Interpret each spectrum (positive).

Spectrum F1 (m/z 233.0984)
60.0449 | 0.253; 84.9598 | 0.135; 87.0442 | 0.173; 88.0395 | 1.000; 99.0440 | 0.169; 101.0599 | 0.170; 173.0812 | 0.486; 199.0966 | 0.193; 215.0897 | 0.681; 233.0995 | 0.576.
Unassigned. Eluted at 0.5 min.

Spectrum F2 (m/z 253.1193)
69.0702 | 0.080 (C5H9+ (C7H8N2O4 lost)); 73.0651 | 0.078 (C4H9O+ (C8H8N2O3 lost)); 83.0493 | 0.033 (C5H7O+ (C7H10N2O3 lost)); 97.0649 | 0.179 (C6H9O+ (C6H8N2O3 lost)); 121.0396 | 0.039 (C6H5N2O+ (C6H12O3 lost)); 139.0504 | 0.571 (C6H7N2O2+ (C6H10O2 lost)); 140.0538 | 0.042; 177.0663 | 0.029 (C9H9N2O2+ (C3H8O2 lost)); 235.1089 | 0.042 (C12H15N2O3+ (H2O lost)); 253.1188 | 1.000 (C12H17N2O4+ precursor).
C12H17N2O4+; most likely C12H16N2O4 as [M+H]+. No structure assigned. Eluted at 0.5 min.

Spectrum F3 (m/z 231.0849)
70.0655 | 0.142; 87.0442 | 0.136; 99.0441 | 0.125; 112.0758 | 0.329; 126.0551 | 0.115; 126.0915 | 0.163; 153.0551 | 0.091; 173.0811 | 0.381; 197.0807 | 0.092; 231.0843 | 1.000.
Neutral losses: C5H8O4 to 99.0441. By mass alone: 87.0442 C4H7O2+, 70.0655 C4H8N+. Possible markers: 70.0655 (proline immonium). Eluted at 0.5 min.

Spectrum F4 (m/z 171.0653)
79.0545 | 0.260 (C6H7+ (C2H4O4 lost)); 81.0701 | 0.585 (C6H9+ (C2H2O4 lost)); 95.0492 | 0.529 (C6H7O+ (C2H4O3 lost)); 97.0650 | 0.320 (C6H9O+ (C2H2O3 lost)); 111.0442 | 0.473 (C6H7O2+ (C2H4O2 lost)); 124.0758 | 0.260; 125.0599 | 1.000 (C7H9O2+ (CH2O2 lost)); 143.1068 | 0.255; 148.9773 | 0.275; 153.0912 | 0.303.
C8H11O4+; most likely C8H10O4 as [M+H]+. No structure assigned. Eluted at 0.5 min.

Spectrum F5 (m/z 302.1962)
70.0655 | 0.131 (C4H8N+); 89.0233 | 0.140 (C3H5O3+); 113.0348 | 0.164; 123.0439 | 0.112 (C7H7O2+ (C8H21NO3 lost)); 145.0498 | 0.163 (C6H9O4+ (C9H19NO lost)); 151.0391 | 0.216 (C8H7O3+ (C7H21NO2 lost)); 162.0763 | 0.270 (C6H12NO4+ (C9H16O lost)); 202.1076 | 0.776 (C9H16NO4+ (C6H12O lost)); 225.1243 | 0.110; 302.1958 | 1.000 (C15H28NO5+ precursor).
Tentative composition C15H28NO5+. Eluted at 0.5 min.
Structure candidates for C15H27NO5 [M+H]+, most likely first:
CC1(C)CC(O)CC(C)(C)N1CCOC(=O)CCC(=O)O: 22%
CC1(C)CC(O)CC(C)(C)N1CCOC(=O)CCOC=O: 8%
other: 70%

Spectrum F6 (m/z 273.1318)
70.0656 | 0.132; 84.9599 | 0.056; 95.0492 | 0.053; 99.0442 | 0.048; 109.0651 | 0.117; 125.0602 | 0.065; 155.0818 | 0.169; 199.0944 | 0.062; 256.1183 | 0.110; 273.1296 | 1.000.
By mass alone: 70.0656 C4H8N+. Possible markers: 70.0656 (proline immonium). Eluted at 0.5 min.

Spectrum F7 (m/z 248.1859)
56.0499 | 0.229; 74.0602 | 0.291; 83.0606 | 0.914; 102.0550 | 1.000; 109.0651 | 0.235 (C7H9O+ (C5H17NO3 lost)); 123.0442 | 0.221 (C7H7O2+ (C5H19NO2 lost)); 152.0709 | 0.254; 167.1068 | 0.263 (C10H15O2+ (C2H11NO2 lost)); 202.1072 | 0.358; 213.0762 | 0.194.
The ion is C12H26NO4+. This scan alone may not settle the call. Eluted at 0.5 min.

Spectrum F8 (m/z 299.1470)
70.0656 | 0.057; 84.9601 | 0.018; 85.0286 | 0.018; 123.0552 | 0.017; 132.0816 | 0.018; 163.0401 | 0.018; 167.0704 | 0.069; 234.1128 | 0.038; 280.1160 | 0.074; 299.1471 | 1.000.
By mass alone: 132.0816 C9H10N+, 85.0286 C4H5O2+, 70.0656 C4H8N+. Possible markers: 70.0656 (proline immonium). Eluted at 0.5 min.

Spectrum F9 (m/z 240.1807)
89.0598 | 0.562 (C4H9O2+ (C6H17NO3 lost)); 105.0336 | 0.043; 107.0703 | 0.062 (C4H11O3+ (C6H15NO2 lost)); 133.0861 | 0.290; 151.0965 | 0.052 (C6H15O4+ (C4H11NO lost)); 163.0752 | 0.039; 177.1125 | 0.067 (C8H17O4+ (C2H9NO lost)); 195.1229 | 1.000 (C8H19O5+ (C2H7N lost)); 196.1263 | 0.099; 221.1292 | 0.030.
Likely 3,6,9,12-Tetraoxatetradecan-1-ol, CCOCCOCCOCCOCCO (C10H22O5, [M+NH4]+). Likely class: Organooxygen compounds. Eluted at 0.5 min.
Structure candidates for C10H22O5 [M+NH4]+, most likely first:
3,6,9,12-Tetraoxatetradecan-1-ol, CCOCCOCCOCCOCCO: 73%
other: 27%

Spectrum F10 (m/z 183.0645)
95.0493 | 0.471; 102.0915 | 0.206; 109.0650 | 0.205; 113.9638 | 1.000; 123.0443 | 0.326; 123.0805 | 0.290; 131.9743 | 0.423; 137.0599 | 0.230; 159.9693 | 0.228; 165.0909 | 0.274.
C9H11O4+; most likely C9H10O4 as [M+H]+. No structure assigned. Eluted at 0.5 min.

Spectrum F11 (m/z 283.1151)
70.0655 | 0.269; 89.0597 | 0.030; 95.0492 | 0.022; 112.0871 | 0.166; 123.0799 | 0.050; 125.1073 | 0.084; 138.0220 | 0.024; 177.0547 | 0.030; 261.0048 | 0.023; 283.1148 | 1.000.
By mass alone: 125.1073 C7H13N2+, 89.0597 C4H9O2+, 70.0655 C4H8N+. Possible markers: 70.0655 (proline immonium). Ranked ion formulas (unconfirmed): C10H15N6O4+ 0.14. Eluted at 0.5 min.

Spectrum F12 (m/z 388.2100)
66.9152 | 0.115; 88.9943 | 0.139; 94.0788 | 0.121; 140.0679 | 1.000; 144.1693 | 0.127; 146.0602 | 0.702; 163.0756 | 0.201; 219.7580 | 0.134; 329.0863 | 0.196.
Tentative composition C22H30NO5+. This scan alone may not settle the call. Much of the strong signal is not assigned to this ion. Eluted at 0.5 min.

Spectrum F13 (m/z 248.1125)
56.0500 | 0.236 (C3H6N+ (C7H12O6 lost)); 73.0287 | 0.112 (C3H5O2+ (C7H13NO4 lost)); 74.0603 | 0.280 (C3H8NO+ (C7H10O5 lost)); 83.0605 | 0.130; 101.0598 | 0.090 (C5H9O2+ (C5H9NO4 lost)); 102.0551 | 1.000 (C4H8NO2+ (C6H10O4 lost)); 109.0652 | 0.094 (C7H9O+ (C3H9NO5 lost)); 152.0708 | 0.078 (C8H10NO2+ (C2H8O4 lost)); 167.1069 | 0.072; 202.1077 | 0.330 (C9H16NO4+ (CH2O2 lost)).
Tentative composition C10H18NO6+. Eluted at 0.5 min.

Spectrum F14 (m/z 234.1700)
88.0395 | 0.812; 95.0493 | 0.411 (C6H7O+ (C5H17NO3 lost)); 99.0441 | 0.548 (C5H7O2+ (C6H17NO2 lost)); 113.0598 | 0.466 (C6H9O2+ (C5H15NO2 lost)); 135.0807 | 0.284 (C9H11O+ (C2H13NO3 lost)); 153.0909 | 0.387 (C9H13O2+ (C2H11NO2 lost)); 181.0862 | 0.726; 187.0753 | 0.284; 199.0968 | 1.000; 215.0897 | 0.600.
Tentative composition C11H24NO4+. Eluted at 0.5 min.

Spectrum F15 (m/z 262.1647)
81.0700 | 0.363 (C6H9+ (C6H15NO5 lost)); 84.0446 | 0.545 (C4H6NO+ (C8H18O4 lost)); 86.0966 | 0.853 (C5H12N+ (C7H12O5 lost)); 95.0491 | 0.577 (C6H7O+ (C6H17NO4 lost)); 99.0443 | 1.000 (C5H7O2+ (C7H17NO3 lost)); 176.1181 | 0.660; 181.0863 | 0.580 (C10H13O3+ (C2H11NO2 lost)); 199.0966 | 0.594 (C10H15O4+ (C2H9NO lost)); 209.0810 | 0.745; 209.1179 | 0.617 (C12H17O3+ (2 H2O + NH3 lost)).
Tentative composition C12H24NO5+. Eluted at 0.6 min.

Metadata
Source: Homo sapiens
Acquired on: Q Exactive
Material: arm skin swab
Method: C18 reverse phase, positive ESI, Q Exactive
Time: day 7
Extract: ethanol-water (9:1)
